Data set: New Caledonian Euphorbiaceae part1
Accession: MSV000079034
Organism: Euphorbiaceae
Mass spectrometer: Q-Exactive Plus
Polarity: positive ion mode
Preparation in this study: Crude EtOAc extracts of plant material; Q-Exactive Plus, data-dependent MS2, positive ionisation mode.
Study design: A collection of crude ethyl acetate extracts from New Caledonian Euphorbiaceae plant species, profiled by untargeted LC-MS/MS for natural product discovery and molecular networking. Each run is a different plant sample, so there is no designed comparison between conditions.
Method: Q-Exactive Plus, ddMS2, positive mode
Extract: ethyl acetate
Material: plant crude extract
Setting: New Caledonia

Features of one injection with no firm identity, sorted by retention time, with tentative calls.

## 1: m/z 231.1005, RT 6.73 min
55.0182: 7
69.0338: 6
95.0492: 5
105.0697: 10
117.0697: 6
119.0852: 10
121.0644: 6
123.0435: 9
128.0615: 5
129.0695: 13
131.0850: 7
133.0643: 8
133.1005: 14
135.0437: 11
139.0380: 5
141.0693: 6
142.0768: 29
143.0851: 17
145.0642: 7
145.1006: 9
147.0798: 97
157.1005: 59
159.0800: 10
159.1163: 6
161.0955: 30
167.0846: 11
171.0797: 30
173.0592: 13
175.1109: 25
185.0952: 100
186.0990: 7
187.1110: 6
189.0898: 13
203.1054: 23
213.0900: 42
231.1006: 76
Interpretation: Fragments with one fitting formula: 159.1163 C12H15+, 143.0851 C11H11+, 131.0850 C10H11+, 129.0695 C10H9+, 119.0852 C9H11+, 117.0697 C9H9+, 105.0697 C8H9+, 95.0492 C6H7O+, 69.0338 C4H5O+, 55.0182 C3H3O+.

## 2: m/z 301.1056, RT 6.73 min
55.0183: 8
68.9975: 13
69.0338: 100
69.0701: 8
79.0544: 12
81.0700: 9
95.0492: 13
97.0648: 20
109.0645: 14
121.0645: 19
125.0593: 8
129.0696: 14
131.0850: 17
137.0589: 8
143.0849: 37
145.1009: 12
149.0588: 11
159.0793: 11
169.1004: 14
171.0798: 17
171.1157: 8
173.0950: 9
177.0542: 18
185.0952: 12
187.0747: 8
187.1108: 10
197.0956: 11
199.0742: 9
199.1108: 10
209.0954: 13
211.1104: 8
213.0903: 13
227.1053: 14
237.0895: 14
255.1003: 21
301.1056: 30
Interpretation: Fragments with one fitting formula: 145.1009 C11H13+, 131.0850 C10H11+, 129.0696 C10H9+, 97.0648 C6H9O+, 95.0492 C6H7O+, 81.0700 C6H9+, 79.0544 C6H7+, 69.0701 C5H9+, 69.0338 C4H5O+, 55.0183 C3H3O+.

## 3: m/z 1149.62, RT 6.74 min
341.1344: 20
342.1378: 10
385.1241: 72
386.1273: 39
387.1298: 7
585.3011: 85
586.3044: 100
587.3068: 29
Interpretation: Ion formula probably C62H92NaO18+. The selected precursor is its M+2 isotope peak.
